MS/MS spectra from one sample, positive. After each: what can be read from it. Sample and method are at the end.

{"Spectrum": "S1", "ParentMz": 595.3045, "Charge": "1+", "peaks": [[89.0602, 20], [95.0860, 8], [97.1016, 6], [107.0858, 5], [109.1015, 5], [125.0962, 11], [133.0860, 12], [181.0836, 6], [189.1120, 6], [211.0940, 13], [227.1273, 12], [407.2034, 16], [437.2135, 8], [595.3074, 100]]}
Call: Fragments with one fitting formula: 125.0962 C8H13O+, 109.1015 C8H13+, 107.0858 C8H11+, 97.1016 C7H13+, 95.0860 C7H11+, 89.0602 C4H9O2+. Commonly read as 89.0602 (polyethylene glycol unit), though other structures fit. tR 298 s.

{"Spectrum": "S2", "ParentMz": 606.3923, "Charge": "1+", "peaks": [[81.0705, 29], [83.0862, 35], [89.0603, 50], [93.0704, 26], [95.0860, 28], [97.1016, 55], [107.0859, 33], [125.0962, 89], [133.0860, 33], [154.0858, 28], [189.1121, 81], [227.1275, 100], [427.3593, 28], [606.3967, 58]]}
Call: Fragments with one fitting formula: 125.0962 C8H13O+, 107.0859 C8H11+, 97.1016 C7H13+, 95.0860 C7H11+, 93.0704 C7H9+, 89.0603 C4H9O2+, 83.0862 C6H11+, 81.0705 C6H9+. Commonly read as 89.0603 (polyethylene glycol unit), though other structures fit. tR 298 s.

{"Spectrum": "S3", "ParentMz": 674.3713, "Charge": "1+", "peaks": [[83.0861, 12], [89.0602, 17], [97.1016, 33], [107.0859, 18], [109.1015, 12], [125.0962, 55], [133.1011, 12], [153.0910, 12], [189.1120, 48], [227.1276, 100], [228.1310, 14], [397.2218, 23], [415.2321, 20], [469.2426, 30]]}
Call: Fragments with one fitting formula: 125.0962 C8H13O+, 109.1015 C8H13+, 107.0859 C8H11+, 97.1016 C7H13+, 89.0602 C4H9O2+, 83.0861 C6H11+. Commonly read as 89.0602 (polyethylene glycol unit), though other structures fit. Ranked ion formulas (unconfirmed): C33H56NO13+ (score 0.14, explains 96%); C31H57NNaO13+ (score 0.08, explains 96%). tR 299 s.

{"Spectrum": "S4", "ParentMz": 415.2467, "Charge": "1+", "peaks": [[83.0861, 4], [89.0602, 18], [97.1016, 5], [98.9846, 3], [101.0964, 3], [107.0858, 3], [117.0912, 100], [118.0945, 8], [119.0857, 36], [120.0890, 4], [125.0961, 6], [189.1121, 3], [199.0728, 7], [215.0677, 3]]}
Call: Fragments with one fitting formula: 119.0857 C9H11+, 117.0912 C6H13O2+, 89.0602 C4H9O2+. Commonly read as 89.0602 (polyethylene glycol unit), though other structures fit. tR 299 s.

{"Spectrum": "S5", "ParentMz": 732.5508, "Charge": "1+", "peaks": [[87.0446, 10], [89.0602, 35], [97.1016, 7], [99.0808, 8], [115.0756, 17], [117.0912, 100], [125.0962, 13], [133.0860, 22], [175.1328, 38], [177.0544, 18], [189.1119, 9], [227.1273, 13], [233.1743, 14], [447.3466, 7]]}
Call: Tentatively PPG (12), CC(O)COC(C)COC(C)COC(C)COC(C)COC(C)COC(C)COC(C)COC(C)COC(C)COC(C)COC(C)CO (C36H74O13, [M+NH4]+). Likely class: Organooxygen compounds. Confidence 0.69. tR 299 s.
Possible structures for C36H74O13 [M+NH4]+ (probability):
PPG (12), CC(O)COC(C)COC(C)COC(C)COC(C)COC(C)COC(C)COC(C)COC(C)COC(C)COC(C)COC(C)CO, p=0.69
OCCCOCCCOCCCOCCCOCCCOCCCOCCCOCCCOCCCOCCCOCCCOCCCO, p=0.05
not listed, p=0.26
Peaks:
87.0446 C4H7O2+
89.0602 C4H9O2+
97.1016 C7H13+
99.0808 C6H11O+
115.0756 C6H11O2+
117.0912 C6H13O2+
125.0962 C8H13O+
175.1328 C9H19O3+
177.0544 C10H9O3+
189.1119 C9H17O4+
227.1273 C12H19O4+
233.1743 C12H25O4+

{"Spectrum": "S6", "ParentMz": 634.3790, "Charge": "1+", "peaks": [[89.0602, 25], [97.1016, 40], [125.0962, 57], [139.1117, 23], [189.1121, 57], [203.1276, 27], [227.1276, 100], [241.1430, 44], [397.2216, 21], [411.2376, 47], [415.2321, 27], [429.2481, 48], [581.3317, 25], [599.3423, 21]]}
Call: Ion formula probably C31H56NO12+. tR 299 s.
Peaks:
89.0602 C4H9O2+
97.1016 C7H13+
125.0962 C8H13O+
139.1117 C9H15O+
189.1121 C9H17O4+
203.1276 C10H19O4+
227.1276 C12H19O4+
241.1430 C13H21O4+
397.2216 C21H33O7+
411.2376 C22H35O7+
415.2321 C21H35O8+
429.2481 C22H37O8+
581.3317 C31H49O10+ (loss of 2 H2O + NH3)
599.3423 C31H51O11+ (loss of H2O + NH3)

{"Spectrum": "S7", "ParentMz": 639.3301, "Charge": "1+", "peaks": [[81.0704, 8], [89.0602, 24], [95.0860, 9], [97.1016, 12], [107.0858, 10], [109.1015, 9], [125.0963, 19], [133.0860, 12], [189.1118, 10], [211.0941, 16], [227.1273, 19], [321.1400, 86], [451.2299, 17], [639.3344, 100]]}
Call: Fragments with one fitting formula: 125.0963 C8H13O+, 109.1015 C8H13+, 107.0858 C8H11+, 97.1016 C7H13+, 95.0860 C7H11+, 89.0602 C4H9O2+, 81.0704 C6H9+. Commonly read as 89.0602 (polyethylene glycol unit), though other structures fit. tR 300 s.

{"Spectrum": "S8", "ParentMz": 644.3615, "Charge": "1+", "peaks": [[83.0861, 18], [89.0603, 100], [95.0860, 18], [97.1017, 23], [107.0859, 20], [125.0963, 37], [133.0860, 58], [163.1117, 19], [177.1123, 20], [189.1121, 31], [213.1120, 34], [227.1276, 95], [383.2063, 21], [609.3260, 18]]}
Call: Losses from the precursor: H2O + NH3 to 609.3260. Fragments with one fitting formula: 125.0963 C8H13O+, 107.0859 C8H11+, 97.1017 C7H13+, 95.0860 C7H11+, 89.0603 C4H9O2+, 83.0861 C6H11+. Commonly read as 89.0603 (polyethylene glycol unit), though other structures fit. Ranked ion formulas (unconfirmed): C32H54NO12+ (score 0.14, explains 100%). tR 300 s.

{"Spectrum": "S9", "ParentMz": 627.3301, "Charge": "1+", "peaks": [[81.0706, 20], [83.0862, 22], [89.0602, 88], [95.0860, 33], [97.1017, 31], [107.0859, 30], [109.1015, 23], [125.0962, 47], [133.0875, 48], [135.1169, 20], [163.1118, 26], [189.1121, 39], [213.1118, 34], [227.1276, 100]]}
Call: Fragments with one fitting formula: 135.1169 C10H15+, 125.0962 C8H13O+, 109.1015 C8H13+, 107.0859 C8H11+, 97.1017 C7H13+, 95.0860 C7H11+, 89.0602 C4H9O2+, 83.0862 C6H11+, 81.0706 C6H9+. Commonly read as 89.0602 (polyethylene glycol unit), though other structures fit. tR 300 s.

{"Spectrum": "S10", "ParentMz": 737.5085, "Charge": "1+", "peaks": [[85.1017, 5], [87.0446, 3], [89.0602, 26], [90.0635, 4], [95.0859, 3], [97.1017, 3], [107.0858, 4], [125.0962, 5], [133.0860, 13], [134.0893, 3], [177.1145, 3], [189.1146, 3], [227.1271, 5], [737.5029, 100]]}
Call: Fragments with one fitting formula: 125.0962 C8H13O+, 107.0858 C8H11+, 97.1017 C7H13+, 95.0859 C7H11+, 89.0602 C4H9O2+, 87.0446 C4H7O2+, 85.1017 C6H13+. Commonly read as 89.0602 (polyethylene glycol unit), though other structures fit. tR 301 s.

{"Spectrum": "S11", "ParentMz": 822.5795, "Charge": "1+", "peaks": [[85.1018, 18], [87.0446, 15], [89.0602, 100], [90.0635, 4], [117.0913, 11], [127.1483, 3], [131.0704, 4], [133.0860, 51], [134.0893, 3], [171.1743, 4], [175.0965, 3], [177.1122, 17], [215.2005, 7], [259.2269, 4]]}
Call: [M+NH4]+ of C39H80O16; a weak lead is CCCCCCCCCOCCOCCOCCOCCOCCOCCOCCOCCOCCOCCOCCOCCOCCOCCOCCO or something close to it. Likely class: Organooxygen compounds. Confidence 0.50. tR 301 s.
Possible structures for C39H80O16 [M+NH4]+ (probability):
CCCCCCCCCOCCOCCOCCOCCOCCOCCOCCOCCOCCOCCOCCOCCOCCOCCOCCO, p=0.34
CCCCCCC(C)COCCOCCOCCOCCOCCOCCOCCOCCOCCOCCOCCOCCOCCOCCOCCO (in silico), p=0.03
not listed, p=0.63
Peaks:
85.1018 C6H13+
87.0446 C4H7O2+
89.0602 C4H9O2+
117.0913 C6H13O2+
131.0704 C6H11O3+
171.1743 C11H23O+
177.1122 C8H17O4+
215.2005 C13H27O2+
259.2269 C15H31O3+

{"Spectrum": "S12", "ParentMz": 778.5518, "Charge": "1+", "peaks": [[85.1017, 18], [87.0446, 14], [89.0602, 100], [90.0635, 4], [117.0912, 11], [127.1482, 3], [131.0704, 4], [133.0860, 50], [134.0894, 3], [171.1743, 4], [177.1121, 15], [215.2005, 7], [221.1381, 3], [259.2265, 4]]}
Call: [M+NH4]+ of C37H76O15; a weak lead is CCCCCCCCCOCCOCCOCCOCCOCCOCCOCCOCCOCCOCCOCCOCCOCCOCCO or something close to it. Confidence 0.51. tR 302 s.
Possible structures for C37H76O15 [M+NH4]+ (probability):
CCCCCCCCCOCCOCCOCCOCCOCCOCCOCCOCCOCCOCCOCCOCCOCCOCCO, p=0.38
not listed, p=0.62
Peaks:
85.1017 C6H13+
87.0446 C4H7O2+
89.0602 C4H9O2+
117.0912 C6H13O2+
131.0704 C6H11O3+
177.1121 C8H17O4+
215.2005 C13H27O2+
259.2265 C15H31O3+

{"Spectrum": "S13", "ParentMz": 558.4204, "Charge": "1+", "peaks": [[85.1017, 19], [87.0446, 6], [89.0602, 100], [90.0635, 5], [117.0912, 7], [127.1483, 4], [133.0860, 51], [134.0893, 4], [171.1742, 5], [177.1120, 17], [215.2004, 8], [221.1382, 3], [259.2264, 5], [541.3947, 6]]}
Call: Tentatively CCCCCCCCCOCCOCCOCCOCCOCCOCCOCCOCCOCCO (C27H56O10, [M+NH4]+). Likely class: Organooxygen compounds. Confidence 0.70. tR 302 s.
Possible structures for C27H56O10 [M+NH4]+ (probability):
CCCCCCCCCOCCOCCOCCOCCOCCOCCOCCOCCOCCO, p=0.70
not listed, p=0.30
Peaks:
85.1017 C6H13+
87.0446 C4H7O2+
89.0602 C4H9O2+
117.0912 C6H13O2+
127.1483 C9H19+
171.1742 C11H23O+
177.1120 C8H17O4+
215.2004 C13H27O2+
259.2264 C15H31O3+
541.3947 C27H57O10+ (loss of NH3)

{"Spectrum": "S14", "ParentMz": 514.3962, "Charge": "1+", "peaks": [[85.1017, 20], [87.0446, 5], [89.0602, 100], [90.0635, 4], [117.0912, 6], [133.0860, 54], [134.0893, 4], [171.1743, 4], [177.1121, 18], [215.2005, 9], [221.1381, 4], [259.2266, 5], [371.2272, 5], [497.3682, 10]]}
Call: Tentatively CCCCCCCCCOCCOCCOCCOCCOCCOCCOCCOCCO (C25H52O9, [M+NH4]+). Likely class: Organooxygen compounds. Confidence 0.65. tR 303 s.
Possible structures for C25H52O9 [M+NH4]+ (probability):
CCCCCCCCCOCCOCCOCCOCCOCCOCCOCCOCCO, p=0.65
not listed, p=0.35
Peaks:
85.1017 C6H13+
87.0446 C4H7O2+
89.0602 C4H9O2+
117.0912 C6H13O2+
171.1743 C11H23O+
177.1121 C8H17O4+
215.2005 C13H27O2+
259.2266 C15H31O3+
371.2272 C16H35O9+ (loss of C9H21N)
497.3682 C25H53O9+ (loss of NH3)

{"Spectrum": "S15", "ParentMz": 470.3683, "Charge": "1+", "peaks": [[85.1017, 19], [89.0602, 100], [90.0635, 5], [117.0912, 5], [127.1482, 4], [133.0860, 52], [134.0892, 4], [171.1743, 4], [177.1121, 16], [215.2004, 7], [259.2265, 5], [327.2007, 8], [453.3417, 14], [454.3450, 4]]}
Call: Tentatively CCCCCCCCCOCCOCCOCCOCCOCCOCCOCCO (C23H48O8, [M+NH4]+). Likely class: Organooxygen compounds. Confidence 0.62. tR 303 s.
Possible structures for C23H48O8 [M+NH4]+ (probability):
CCCCCCCCCOCCOCCOCCOCCOCCOCCOCCO, p=0.62
not listed, p=0.38
Peaks:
85.1017 C6H13+
89.0602 C4H9O2+
117.0912 C6H13O2+
171.1743 C11H23O+
177.1121 C8H17O4+
215.2004 C13H27O2+
327.2007 C14H31O8+ (loss of C9H21N)
453.3417 C23H49O8+ (loss of NH3)

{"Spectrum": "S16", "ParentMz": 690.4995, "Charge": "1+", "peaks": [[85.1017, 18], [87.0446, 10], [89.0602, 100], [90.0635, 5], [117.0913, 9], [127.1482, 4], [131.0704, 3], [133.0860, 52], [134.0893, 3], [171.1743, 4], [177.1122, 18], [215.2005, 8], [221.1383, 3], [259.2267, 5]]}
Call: Tentatively CCCCCCCCCOCCOCCOCCOCCOCCOCCOCCOCCOCCOCCOCCOCCO (C33H68O13, [M+NH4]+). Likely class: Organooxygen compounds. Confidence 0.52. tR 303 s.
Possible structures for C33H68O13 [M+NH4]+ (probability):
CCCCCCCCCOCCOCCOCCOCCOCCOCCOCCOCCOCCOCCOCCOCCO, p=0.52
not listed, p=0.48
Peaks:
85.1017 C6H13+
87.0446 C4H7O2+
89.0602 C4H9O2+
117.0913 C6H13O2+
127.1482 C9H19+
171.1743 C11H23O+
177.1122 C8H17O4+
215.2005 C13H27O2+
259.2267 C15H31O3+

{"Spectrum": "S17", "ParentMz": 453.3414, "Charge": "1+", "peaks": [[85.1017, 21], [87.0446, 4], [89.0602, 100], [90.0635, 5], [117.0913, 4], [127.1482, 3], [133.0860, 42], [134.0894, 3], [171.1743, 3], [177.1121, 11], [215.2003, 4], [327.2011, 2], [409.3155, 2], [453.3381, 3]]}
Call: Tentatively CCCCCCCCCOCCOCCOCCOCCOCCOCCOCCO (C23H48O8, [M+H]+). Likely class: Organooxygen compounds. Confidence 0.52. tR 303 s.
Possible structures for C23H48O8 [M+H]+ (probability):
CCCCCCCCCOCCOCCOCCOCCOCCOCCOCCO, p=0.52
CC(C)CCCCCCOCCOCCOCCOCCOCCOCCOCCO (in silico), p=0.03
not listed, p=0.45
Peaks:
85.1017 C6H13+
89.0602 C4H9O2+
117.0913 C6H13O2+
177.1121 C8H17O4+
453.3381 precursor

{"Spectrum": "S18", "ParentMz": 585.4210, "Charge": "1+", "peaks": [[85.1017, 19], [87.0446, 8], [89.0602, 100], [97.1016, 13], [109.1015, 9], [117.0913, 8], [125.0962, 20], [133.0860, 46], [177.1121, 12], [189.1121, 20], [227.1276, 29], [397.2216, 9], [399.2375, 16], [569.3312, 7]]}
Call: Likely formula C29H60O11 ([M+H]+, ion C29H61O11+). Confidence 0.82. tR 303 s.
Possible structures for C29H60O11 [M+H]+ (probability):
CCCCCCCCCOCCOCCOCCOCCOCCOCCOCCOCCOCCOCCO, p=0.34
not listed, p=0.66
Peaks:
85.1017 C6H13+
87.0446 C4H7O2+
89.0602 C4H9O2+
97.1016 C7H13+
109.1015 C8H13+
117.0913 C6H13O2+
125.0962 C8H13O+
177.1121 C8H17O4+
189.1121 C9H17O4+
227.1276 C12H19O4+

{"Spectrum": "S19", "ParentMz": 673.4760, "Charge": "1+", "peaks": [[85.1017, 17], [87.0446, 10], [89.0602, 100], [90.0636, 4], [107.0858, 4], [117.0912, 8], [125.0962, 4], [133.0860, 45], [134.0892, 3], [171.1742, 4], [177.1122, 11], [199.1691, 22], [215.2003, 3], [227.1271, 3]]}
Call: Fragments with one fitting formula: 117.0912 C6H13O2+, 89.0602 C4H9O2+, 87.0446 C4H7O2+, 85.1017 C6H13+. Commonly read as 89.0602 (polyethylene glycol unit), though other structures fit. tR 304 s.

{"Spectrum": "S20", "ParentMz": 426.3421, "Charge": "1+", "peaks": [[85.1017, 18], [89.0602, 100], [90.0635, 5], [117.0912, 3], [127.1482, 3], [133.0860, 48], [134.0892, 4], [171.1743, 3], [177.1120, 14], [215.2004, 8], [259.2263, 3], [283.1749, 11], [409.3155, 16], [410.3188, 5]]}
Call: Tentatively CCCCCCCCCOCCOCCOCCOCCOCCOCCO (C21H44O7, [M+NH4]+). Likely class: Organooxygen compounds. Confidence 0.66. tR 304 s.
Possible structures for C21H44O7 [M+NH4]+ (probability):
CCCCCCCCCOCCOCCOCCOCCOCCOCCO, p=0.66
not listed, p=0.34
Peaks:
85.1017 C6H13+
89.0602 C4H9O2+
177.1120 C8H17O4+
215.2004 C13H27O2+
283.1749 C12H27O7+ (loss of C9H21N)
409.3155 C21H45O7+ (loss of NH3)

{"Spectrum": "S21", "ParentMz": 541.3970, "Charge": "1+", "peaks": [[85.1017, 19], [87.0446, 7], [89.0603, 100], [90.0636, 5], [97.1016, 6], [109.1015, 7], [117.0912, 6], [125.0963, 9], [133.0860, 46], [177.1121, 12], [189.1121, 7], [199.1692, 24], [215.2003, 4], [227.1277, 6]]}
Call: Fragments with one fitting formula: 125.0963 C8H13O+, 117.0912 C6H13O2+, 109.1015 C8H13+, 97.1016 C7H13+, 89.0603 C4H9O2+, 87.0446 C4H7O2+, 85.1017 C6H13+. Commonly read as 89.0603 (polyethylene glycol unit), though other structures fit. Ranked ion formulas (unconfirmed): C27H57O10+ (score 0.10, explains 88%). tR 305 s.

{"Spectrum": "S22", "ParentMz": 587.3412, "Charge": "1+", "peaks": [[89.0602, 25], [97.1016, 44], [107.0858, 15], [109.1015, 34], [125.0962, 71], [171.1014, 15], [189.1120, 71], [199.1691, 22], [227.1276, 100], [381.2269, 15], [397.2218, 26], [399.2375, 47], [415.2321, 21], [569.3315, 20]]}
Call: Ion formula probably C30H51O11+. tR 305 s.
Peaks:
89.0602 C4H9O2+
97.1016 C7H13+
107.0858 C8H11+
109.1015 C8H13+
125.0962 C8H13O+
171.1014 C9H15O3+
189.1120 C9H17O4+
199.1691 C12H23O2+
227.1276 C12H19O4+
381.2269 C21H33O6+
397.2218 C21H33O7+ (loss of C9H18O4)
399.2375 C21H35O7+ (loss of C9H16O4)
415.2321 C21H35O8+ (loss of C9H16O3)
569.3315 C30H49O10+ (loss of H2O)

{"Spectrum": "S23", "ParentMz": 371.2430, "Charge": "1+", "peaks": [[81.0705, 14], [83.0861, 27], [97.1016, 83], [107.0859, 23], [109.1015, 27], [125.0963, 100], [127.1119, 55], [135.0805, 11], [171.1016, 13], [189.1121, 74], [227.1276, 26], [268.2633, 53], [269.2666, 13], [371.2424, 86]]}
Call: Likely formula C20H34O6 ([M+H]+, ion C20H35O6+). Confidence 0.82. tR 305 s.
Peaks:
81.0705 C6H9+
83.0861 C6H11+
97.1016 C7H13+
107.0859 C8H11+
109.1015 C8H13+
125.0963 C8H13O+
127.1119 C8H15O+
135.0805 C9H11O+
171.1016 C9H15O3+
189.1121 C9H17O4+ (loss of C11H18O2)
227.1276 C12H19O4+ (loss of C8H16O2)
371.2424 precursor

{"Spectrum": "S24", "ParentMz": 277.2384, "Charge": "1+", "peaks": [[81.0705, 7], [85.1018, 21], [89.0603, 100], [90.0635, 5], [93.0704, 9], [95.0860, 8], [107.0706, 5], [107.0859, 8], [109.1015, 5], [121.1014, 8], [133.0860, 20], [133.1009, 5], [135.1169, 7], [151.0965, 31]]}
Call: Tentatively 2-[2-(2-nonoxyethoxy)ethoxy]ethanol, CCCCCCCCCOCCOCCOCCO (C15H32O4, [M+H]+). Confidence 0.64. tR 305 s.
Possible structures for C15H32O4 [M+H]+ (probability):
2-[2-(2-nonoxyethoxy)ethoxy]ethanol, CCCCCCCCCOCCOCCOCCO, p=0.64
not listed, p=0.36
Peaks:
81.0705 C6H9+ (loss of C9H24O4)
85.1018 C6H13+ (loss of C9H20O4)
93.0704 C7H9+ (loss of C8H24O4)
95.0860 C7H11+ (loss of C8H22O4)
107.0706 C4H11O3+ (loss of C11H22O)
107.0859 C8H11+ (loss of C7H22O4)
109.1015 C8H13+ (loss of C7H20O4)
121.1014 C9H13+ (loss of C6H20O4)
135.1169 C10H15+ (loss of C5H18O4)
151.0965 C6H15O4+ (loss of C9H18)

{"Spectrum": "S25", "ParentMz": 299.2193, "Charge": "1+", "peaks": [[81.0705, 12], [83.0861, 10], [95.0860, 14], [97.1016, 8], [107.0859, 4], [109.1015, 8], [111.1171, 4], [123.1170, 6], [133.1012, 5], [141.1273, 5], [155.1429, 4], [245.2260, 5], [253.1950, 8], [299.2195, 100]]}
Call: Tentatively 2-[2-(2-nonoxyethoxy)ethoxy]ethanol, CCCCCCCCCOCCOCCOCCO (C15H32O4, [M+Na]+). Another ion of the same compound would help confirm this. Confidence 0.59. tR 305 s.
Peaks:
81.0705 C6H9+
83.0861 C6H11+
95.0860 C7H11+
97.1016 C7H13+
107.0859 C8H11+ (loss of C7H21NaO4)
109.1015 C8H13+ (loss of C7H19NaO4)
111.1171 C8H15+ (loss of C7H17NaO4)
123.1170 C9H15+ (loss of C6H17NaO4)
141.1273 C9H17O+ (loss of C6H15NaO3)
155.1429 C10H19O+ (loss of C5H13NaO3)
299.2195 precursor

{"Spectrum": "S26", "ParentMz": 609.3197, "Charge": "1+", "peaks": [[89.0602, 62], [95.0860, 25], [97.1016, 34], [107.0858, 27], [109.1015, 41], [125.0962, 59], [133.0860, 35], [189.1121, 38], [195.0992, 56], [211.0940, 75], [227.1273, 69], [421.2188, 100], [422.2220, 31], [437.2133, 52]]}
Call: Fragments with one fitting formula: 125.0962 C8H13O+, 109.1015 C8H13+, 107.0858 C8H11+, 97.1016 C7H13+, 95.0860 C7H11+, 89.0602 C4H9O2+. Commonly read as 89.0602 (polyethylene glycol unit), though other structures fit. tR 306 s.

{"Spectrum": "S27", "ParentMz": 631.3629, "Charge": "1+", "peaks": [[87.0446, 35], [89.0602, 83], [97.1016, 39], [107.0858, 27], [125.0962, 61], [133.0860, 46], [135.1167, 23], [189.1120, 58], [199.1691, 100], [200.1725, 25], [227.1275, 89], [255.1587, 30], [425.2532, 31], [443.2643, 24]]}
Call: Fragments with one fitting formula: 135.1167 C10H15+, 125.0962 C8H13O+, 107.0858 C8H11+, 97.1016 C7H13+, 89.0602 C4H9O2+, 87.0446 C4H7O2+. Commonly read as 89.0602 (polyethylene glycol unit), though other structures fit. tR 306 s.

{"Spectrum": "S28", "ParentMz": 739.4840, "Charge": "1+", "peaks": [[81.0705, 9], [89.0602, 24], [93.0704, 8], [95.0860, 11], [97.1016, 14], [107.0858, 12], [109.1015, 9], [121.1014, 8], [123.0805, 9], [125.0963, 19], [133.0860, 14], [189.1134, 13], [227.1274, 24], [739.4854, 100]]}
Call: Ion formula probably C35H72NaO14+. Another ion of the same compound would help confirm this. Confidence 0.63. tR 306 s.
Peaks:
81.0705 C6H9+
89.0602 C4H9O2+
93.0704 C7H9+
95.0860 C7H11+
97.1016 C7H13+
107.0858 C8H11+
109.1015 C8H13+
121.1014 C9H13+
123.0805 C8H11O+
125.0963 C8H13O+
227.1274 C12H19O4+
739.4854 precursor

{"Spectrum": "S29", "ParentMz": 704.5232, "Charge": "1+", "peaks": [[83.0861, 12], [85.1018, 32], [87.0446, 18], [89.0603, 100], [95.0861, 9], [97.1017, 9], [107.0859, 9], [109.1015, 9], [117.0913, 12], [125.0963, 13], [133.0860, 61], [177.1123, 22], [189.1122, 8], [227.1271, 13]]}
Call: Ranked ion formulas (unconfirmed): C38H75NO8P+ (score 0.64, explains 100%). Top candidate: [M+H]+ of C38H74NO8P. If C38H75NO8P+: assigned ions: 227.1271 C12H19O4+, 189.1122 C9H17O4+, 125.0963 C8H13O+, 117.0913 C6H13O2+, 109.1015 C8H13+, 107.0859 C8H11+, 97.1017 C7H13+, 95.0861 C7H11+, 87.0446 C4H7O2+, 85.1018 C6H13+, 83.0861 C6H11+. tR 306 s.

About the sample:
Organism or sample type: Homo sapiens
Instrument: Q Exactive
Preparation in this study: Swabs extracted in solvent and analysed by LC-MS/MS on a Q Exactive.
Material: skin swab
Dataset: MS Group 3 through 3
Tags: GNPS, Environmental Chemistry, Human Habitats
